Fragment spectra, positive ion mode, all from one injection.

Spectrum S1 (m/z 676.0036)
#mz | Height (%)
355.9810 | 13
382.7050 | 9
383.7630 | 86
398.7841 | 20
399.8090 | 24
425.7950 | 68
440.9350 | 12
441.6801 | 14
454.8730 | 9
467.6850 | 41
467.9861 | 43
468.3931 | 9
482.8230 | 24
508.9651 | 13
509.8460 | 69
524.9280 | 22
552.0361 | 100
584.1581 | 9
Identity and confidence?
Likely inorganic or metal-containing ion. RT 1146 s.

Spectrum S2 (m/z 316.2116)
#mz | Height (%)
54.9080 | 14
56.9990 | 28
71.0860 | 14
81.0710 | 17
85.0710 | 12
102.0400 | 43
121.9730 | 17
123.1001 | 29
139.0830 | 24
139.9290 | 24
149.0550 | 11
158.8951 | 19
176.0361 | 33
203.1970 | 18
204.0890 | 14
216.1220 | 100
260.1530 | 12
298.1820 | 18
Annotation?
Fragments: 216.1220 C10H18NO4+, 71.0860 C5H11+. Best ion formula, uncertain: C16H30NO5+. Much of the strong signal is not assigned to this ion. RT 1146 s.

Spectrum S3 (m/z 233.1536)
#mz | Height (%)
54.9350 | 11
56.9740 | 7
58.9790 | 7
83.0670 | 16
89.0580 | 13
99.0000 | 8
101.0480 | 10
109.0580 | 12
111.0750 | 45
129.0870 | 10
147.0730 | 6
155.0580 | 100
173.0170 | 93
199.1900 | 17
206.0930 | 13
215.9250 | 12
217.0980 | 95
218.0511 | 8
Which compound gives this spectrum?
Ion formula C15H21O2+; adduct and structure open. A better scan would help confirm this. Much of the strong signal is not assigned to this ion. RT 1147 s.

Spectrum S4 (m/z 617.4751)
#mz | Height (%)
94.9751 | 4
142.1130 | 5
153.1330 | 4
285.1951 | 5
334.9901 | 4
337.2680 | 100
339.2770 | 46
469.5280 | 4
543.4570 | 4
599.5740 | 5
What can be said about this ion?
Best ion formula, uncertain: C36H66NaO6+. A better scan would help confirm this. RT 1148 s.

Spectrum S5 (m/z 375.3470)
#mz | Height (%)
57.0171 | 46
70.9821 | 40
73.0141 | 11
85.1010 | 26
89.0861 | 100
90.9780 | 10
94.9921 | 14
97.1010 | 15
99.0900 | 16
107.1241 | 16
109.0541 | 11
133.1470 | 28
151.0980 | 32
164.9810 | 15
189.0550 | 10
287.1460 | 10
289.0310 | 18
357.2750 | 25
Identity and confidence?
No confident formula. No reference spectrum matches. RT 1148 s.

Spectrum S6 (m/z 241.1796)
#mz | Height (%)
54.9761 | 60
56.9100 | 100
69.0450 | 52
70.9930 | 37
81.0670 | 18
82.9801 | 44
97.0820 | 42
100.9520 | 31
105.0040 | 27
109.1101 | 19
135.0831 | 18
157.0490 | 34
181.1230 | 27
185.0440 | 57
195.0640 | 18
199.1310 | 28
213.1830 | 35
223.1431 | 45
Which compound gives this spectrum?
Losses from the precursor: CO to 213.1830, C3H6 to 199.1310. Best ion formula, uncertain: C14H25O3+. This ion alone may not settle the call. Much of the strong signal is not assigned to this ion. RT 1148 s.

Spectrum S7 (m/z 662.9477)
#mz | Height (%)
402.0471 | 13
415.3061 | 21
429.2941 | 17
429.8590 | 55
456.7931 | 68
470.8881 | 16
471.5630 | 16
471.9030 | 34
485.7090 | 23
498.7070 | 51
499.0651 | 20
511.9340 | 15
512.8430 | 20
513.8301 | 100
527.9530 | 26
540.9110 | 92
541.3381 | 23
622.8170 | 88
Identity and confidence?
Likely inorganic or metal-containing ion. RT 1149 s.

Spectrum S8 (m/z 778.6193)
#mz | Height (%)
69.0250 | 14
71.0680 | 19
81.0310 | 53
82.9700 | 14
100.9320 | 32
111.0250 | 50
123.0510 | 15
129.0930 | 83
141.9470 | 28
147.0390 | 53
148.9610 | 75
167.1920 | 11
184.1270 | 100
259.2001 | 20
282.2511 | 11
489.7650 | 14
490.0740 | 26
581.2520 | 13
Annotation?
Best ion formula, uncertain: C46H84NO8+. This ion alone may not settle the call. Much of the strong signal is not assigned to this ion. RT 1149 s.

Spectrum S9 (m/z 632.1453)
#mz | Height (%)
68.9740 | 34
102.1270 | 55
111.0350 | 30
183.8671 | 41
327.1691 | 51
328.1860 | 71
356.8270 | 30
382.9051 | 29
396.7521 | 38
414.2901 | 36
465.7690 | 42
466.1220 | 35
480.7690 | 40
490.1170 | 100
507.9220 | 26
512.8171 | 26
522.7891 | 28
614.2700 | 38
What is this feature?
No confident formula. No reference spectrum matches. RT 1150 s.

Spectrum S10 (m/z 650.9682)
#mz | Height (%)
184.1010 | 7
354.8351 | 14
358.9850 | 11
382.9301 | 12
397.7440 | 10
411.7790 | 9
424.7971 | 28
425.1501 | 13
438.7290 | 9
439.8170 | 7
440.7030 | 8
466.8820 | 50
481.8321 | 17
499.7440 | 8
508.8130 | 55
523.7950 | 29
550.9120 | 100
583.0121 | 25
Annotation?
Likely inorganic or metal-containing ion. RT 1150 s.

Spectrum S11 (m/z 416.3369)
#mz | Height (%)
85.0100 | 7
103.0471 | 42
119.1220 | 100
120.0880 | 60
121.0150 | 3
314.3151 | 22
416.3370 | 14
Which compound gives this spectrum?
Best ion formula, uncertain: C23H46NO5+. A better scan would help confirm this. Much of the strong signal is not assigned to this ion. RT 1150 s.

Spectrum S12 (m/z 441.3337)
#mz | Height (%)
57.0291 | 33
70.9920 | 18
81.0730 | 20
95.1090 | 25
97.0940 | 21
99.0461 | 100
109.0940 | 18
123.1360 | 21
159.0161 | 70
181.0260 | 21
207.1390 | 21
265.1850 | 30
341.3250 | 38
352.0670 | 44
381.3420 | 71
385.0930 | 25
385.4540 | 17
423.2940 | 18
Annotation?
No confident formula. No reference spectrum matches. RT 1151 s.

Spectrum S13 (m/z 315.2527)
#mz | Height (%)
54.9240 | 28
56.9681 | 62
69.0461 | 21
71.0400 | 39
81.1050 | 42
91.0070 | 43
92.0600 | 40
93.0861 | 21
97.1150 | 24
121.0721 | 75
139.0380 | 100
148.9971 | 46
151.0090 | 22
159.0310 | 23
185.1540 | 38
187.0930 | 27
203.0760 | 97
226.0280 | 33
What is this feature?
Best ion formula, uncertain: C18H35O4+. Much of the strong signal is not assigned to this ion. RT 1151 s.

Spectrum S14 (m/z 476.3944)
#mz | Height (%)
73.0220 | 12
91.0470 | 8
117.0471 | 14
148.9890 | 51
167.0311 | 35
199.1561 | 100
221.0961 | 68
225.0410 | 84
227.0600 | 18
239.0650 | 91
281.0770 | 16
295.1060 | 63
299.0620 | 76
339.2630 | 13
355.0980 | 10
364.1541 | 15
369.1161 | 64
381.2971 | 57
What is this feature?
Best ion formula, uncertain: C26H54NO6+. Much of the strong signal is not assigned to this ion. RT 1151 s.

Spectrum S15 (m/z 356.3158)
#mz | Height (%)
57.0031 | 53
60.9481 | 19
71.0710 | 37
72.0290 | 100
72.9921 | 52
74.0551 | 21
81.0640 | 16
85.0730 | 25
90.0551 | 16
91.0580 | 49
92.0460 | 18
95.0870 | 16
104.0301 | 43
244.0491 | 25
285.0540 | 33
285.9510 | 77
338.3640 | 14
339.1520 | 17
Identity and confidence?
Fragments: 90.0551 C3H8NO2+, 72.9921 C2HO3+. Best ion formula, uncertain: C21H42NO3+. RT 1151 s.

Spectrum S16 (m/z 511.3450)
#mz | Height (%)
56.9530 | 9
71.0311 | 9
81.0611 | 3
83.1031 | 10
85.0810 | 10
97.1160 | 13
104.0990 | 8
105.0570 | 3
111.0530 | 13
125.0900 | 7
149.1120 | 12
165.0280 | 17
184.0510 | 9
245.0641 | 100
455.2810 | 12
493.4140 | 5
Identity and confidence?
Losses from the precursor: C4H8 to 455.2810. Ion formula C29H51O5S+; adduct and structure open. A better scan would help confirm this. RT 1152 s.

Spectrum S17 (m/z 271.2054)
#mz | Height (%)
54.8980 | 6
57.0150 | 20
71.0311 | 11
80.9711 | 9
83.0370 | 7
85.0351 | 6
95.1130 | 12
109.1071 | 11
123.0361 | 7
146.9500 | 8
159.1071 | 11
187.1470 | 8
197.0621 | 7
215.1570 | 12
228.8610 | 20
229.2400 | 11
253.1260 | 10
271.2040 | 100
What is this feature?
No confident formula. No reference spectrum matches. RT 1152 s.

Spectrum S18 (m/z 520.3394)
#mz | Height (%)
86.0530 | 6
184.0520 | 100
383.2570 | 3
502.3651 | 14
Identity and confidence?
C26H51NO7P+; most likely C26H50NO7P as [M+H]+. No structure assigned. A better scan would help confirm this. RT 1152 s.

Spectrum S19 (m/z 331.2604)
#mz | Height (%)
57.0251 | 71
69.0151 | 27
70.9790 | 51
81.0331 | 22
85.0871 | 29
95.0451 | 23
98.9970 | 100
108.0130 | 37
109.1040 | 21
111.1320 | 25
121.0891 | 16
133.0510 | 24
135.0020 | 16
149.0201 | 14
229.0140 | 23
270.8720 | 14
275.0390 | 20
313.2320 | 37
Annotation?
Best ion formula, uncertain: C20H36NaO2+. This ion alone may not settle the call. Much of the strong signal is not assigned to this ion. RT 1153 s.

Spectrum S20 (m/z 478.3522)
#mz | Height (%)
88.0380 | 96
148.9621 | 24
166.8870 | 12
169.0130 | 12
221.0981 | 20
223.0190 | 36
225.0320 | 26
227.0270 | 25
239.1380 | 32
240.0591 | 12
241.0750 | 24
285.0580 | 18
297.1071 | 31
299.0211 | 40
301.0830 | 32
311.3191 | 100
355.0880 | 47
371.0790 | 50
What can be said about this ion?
Best ion formula, uncertain: C28H48NO5+. RT 1153 s.

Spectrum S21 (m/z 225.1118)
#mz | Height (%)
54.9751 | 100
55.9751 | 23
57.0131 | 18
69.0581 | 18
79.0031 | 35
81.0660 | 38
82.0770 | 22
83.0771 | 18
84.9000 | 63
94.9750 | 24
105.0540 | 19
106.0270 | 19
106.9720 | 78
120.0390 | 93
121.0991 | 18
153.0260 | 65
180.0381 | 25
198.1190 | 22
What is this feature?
Ion formula C12H17O4+; adduct and structure open. A better scan would help confirm this. Much of the strong signal is not assigned to this ion. RT 1153 s.

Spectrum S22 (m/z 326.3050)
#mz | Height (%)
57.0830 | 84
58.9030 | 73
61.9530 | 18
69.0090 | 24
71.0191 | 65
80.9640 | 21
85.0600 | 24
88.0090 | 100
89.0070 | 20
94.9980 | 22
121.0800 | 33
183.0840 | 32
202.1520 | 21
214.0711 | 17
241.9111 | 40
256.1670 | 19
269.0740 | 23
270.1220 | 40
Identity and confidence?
Best ion formula, uncertain: C20H40NO2+. RT 1153 s.

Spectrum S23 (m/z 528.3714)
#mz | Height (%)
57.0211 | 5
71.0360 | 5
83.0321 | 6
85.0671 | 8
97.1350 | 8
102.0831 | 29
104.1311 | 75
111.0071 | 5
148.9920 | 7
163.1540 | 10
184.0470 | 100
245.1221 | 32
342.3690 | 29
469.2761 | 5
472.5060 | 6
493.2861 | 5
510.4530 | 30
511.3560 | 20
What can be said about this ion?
Best ion formula, uncertain: C29H54NO5S+. This ion alone may not settle the call. Much of the strong signal is not assigned to this ion. RT 1153 s.

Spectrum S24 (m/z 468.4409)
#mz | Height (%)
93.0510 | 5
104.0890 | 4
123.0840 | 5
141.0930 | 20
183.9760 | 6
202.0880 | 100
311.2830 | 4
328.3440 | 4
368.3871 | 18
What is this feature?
Best ion formula, uncertain: C29H58NO3+. A better scan would help confirm this. RT 1154 s.

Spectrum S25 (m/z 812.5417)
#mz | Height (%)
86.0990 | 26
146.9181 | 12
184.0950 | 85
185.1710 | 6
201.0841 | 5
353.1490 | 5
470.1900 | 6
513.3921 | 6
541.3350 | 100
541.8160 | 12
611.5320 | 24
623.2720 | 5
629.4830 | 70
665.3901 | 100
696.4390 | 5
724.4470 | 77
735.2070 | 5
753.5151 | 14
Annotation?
Best ion formula, uncertain: C42H80NNaO10P+. This ion alone may not settle the call. RT 1154 s.

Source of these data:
Species: Homo sapiens
Instrument: Orbitrap Eclipse
Preparation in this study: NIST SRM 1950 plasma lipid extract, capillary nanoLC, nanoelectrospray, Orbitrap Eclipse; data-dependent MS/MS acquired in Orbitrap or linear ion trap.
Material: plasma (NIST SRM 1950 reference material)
Method: MS/MS in quadrupole linear ion trap
Study: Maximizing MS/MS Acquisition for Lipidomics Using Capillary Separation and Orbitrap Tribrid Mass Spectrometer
